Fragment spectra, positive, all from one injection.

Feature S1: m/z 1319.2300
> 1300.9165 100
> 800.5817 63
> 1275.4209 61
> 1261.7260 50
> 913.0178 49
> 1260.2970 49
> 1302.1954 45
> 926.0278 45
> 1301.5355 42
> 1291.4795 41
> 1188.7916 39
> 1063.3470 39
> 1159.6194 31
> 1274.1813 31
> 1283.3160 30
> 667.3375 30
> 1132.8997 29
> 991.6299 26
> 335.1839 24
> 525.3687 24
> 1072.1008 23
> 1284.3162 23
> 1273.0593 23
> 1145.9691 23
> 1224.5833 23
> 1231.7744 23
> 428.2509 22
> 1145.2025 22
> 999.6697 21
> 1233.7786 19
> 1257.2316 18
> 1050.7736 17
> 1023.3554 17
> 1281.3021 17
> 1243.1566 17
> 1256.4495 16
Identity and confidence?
Tentative composition C90H160NO4+. Another ion of the same compound would help confirm this. Observed at 1767 s.

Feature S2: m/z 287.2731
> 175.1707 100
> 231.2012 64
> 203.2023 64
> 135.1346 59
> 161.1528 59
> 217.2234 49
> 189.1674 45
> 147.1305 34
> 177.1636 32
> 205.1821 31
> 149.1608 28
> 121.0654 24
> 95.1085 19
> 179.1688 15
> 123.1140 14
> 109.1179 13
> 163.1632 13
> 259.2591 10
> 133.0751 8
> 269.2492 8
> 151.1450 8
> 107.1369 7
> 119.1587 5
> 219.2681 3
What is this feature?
The ion is C21H35+. A better scan would help confirm this. Much of the strong signal is not assigned to this ion. Observed at 1762 s.

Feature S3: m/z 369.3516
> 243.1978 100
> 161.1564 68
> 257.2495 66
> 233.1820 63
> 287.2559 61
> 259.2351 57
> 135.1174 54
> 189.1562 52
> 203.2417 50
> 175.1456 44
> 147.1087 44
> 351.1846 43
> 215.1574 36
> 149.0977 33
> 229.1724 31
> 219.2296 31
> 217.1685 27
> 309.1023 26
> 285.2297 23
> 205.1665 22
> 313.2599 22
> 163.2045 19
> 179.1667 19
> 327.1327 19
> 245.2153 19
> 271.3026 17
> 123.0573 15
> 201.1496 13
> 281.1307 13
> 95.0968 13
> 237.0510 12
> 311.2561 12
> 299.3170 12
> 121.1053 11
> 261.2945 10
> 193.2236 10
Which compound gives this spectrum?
Tentative composition C27H45+. A better scan would help confirm this. Observed at 1830 s.

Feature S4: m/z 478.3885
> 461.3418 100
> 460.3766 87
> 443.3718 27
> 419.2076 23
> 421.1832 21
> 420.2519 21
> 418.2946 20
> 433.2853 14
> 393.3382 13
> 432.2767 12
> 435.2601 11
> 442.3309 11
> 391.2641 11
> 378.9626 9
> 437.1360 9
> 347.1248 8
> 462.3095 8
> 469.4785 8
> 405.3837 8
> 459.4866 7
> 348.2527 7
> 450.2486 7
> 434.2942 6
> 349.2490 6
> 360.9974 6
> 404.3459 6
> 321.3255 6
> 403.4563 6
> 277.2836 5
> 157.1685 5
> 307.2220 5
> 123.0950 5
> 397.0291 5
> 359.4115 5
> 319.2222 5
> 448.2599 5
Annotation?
Tentative composition C29H52NO4+. Observed at 1803 s.

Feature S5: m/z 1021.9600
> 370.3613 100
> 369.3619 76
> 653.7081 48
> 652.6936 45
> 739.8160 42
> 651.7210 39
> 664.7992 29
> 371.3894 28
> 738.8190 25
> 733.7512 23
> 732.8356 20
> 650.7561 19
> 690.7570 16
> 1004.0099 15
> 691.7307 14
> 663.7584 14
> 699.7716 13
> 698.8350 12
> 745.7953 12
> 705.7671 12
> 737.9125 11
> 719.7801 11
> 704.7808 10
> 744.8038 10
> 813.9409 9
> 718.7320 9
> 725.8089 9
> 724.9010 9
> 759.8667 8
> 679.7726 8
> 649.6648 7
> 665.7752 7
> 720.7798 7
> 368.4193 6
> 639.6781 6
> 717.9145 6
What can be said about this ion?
Tentative composition C72H123O2+. The selected precursor is its M+2 isotope peak. Observed at 1763 s.

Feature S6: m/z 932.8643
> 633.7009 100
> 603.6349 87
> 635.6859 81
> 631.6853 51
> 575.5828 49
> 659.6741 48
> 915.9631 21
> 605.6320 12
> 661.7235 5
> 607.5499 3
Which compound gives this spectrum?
The ion is C59H114NO6+. A better scan would help confirm this. Observed at 1775 s.

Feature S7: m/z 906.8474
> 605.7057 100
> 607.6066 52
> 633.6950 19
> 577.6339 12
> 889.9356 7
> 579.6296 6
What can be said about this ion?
Tentative composition C57H112NO6+. A better scan would help confirm this. Observed at 1767 s.

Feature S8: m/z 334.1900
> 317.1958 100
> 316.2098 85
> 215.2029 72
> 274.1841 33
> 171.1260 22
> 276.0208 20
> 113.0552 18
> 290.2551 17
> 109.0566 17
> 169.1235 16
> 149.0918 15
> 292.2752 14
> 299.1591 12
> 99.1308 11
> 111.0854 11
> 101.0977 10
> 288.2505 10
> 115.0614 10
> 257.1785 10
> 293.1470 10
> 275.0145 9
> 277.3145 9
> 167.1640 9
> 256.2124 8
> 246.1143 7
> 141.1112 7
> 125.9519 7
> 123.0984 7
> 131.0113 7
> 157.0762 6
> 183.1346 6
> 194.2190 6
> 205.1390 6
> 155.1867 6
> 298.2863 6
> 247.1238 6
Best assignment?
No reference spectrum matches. No formula scored well. Fragments with one fitting formula: 157.0762 C10H9N2+, 149.0918 C5H13N2O3+. Observed at 1796 s.

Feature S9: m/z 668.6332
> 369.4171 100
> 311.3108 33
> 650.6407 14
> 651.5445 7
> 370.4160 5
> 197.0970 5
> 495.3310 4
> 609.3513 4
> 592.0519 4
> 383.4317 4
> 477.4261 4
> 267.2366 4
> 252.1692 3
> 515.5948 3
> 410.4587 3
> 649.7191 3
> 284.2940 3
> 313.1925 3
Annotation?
The ion is C45H82NO2+. A better scan would help confirm this. Much of the strong signal is not assigned to this ion. Observed at 1765 s.

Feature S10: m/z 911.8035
> 911.8063 100 "C57H108NaO6+ precursor"
> 627.5334 20 "C39H72NaO4+"
> 605.5518 19 "C39H73O4+"
> 607.5665 11 "C39H75O4+"
> 629.5485 10
> 628.5374 8
> 606.5557 7
> 608.5713 4
> 630.5530 4
> 655.5649 3 "C41H76NaO4+"
> 633.5825 3 "C41H77O4+"
> 599.5032 3 "C37H68NaO4+"
> 577.5206 3 "C37H69O4+"
> 95.0855 2 "C7H11+"
> 109.1013 2 "C8H13+"
> 265.2530 1 "C18H33O+"
> 656.5690 1
> 267.2690 1 "C18H35O+"
> 634.5862 1
> 97.1012 1 "C7H13+"
> 579.5352 1 "C37H71O4+"
> 601.5183 1
> 600.5067 1
> 578.5237 1
> 111.1169 1
> 123.1171 1
Best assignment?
C57H108NaO6+; most likely C57H108O6 as [M+Na]+. No structure assigned. Likely class: Glycerolipids. Observed at 1767 s.

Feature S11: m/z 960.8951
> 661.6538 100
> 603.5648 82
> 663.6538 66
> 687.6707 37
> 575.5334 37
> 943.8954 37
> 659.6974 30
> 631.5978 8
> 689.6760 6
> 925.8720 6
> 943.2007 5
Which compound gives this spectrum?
The ion is C61H118NO6+. A better scan would help confirm this. Observed at 1822 s.

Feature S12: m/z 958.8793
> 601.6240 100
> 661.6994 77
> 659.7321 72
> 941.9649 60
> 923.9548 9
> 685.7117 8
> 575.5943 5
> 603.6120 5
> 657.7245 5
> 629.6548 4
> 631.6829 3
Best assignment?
Tentative composition C61H116NO6+. A better scan would help confirm this. Observed at 1772 s.

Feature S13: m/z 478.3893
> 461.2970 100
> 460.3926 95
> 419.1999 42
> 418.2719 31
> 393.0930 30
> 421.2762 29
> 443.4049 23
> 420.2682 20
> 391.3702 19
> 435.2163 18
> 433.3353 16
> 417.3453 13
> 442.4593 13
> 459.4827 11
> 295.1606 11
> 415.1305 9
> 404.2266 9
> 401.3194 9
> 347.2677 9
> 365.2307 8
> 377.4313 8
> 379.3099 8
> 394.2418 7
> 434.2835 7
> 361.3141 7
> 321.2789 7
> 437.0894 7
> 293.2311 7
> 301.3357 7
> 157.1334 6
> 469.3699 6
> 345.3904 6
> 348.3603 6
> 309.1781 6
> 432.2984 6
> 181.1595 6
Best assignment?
Tentative composition C29H52NO4+. A better scan would help confirm this. Observed at 1831 s.

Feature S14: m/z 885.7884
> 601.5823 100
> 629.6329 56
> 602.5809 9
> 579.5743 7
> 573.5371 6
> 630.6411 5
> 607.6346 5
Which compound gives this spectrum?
The ion is C55H106NaO6+. A better scan would help confirm this. Observed at 1771 s.

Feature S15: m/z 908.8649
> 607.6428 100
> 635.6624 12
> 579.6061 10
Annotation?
The ion is C57H114NO6+. A better scan would help confirm this. Observed at 1819 s.

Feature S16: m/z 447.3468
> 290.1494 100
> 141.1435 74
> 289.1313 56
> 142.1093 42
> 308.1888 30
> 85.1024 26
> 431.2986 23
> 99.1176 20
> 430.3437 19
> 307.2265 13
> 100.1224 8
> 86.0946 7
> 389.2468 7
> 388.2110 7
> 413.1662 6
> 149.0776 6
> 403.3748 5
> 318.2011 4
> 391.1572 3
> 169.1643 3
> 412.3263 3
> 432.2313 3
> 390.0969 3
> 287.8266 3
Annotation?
Tentative composition C28H47O4+. Observed at 1810 s.

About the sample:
Sample origin: Homo sapiens
MS platform: LTQ Velos ETD
Preparation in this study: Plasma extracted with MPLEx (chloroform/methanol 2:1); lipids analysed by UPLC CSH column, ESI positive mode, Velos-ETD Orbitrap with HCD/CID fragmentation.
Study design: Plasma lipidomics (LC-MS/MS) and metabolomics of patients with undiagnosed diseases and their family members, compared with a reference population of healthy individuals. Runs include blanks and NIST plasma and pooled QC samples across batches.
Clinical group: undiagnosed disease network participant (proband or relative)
Material: blood plasma
Method: LC-MS/MS lipidomics, positive mode
Project: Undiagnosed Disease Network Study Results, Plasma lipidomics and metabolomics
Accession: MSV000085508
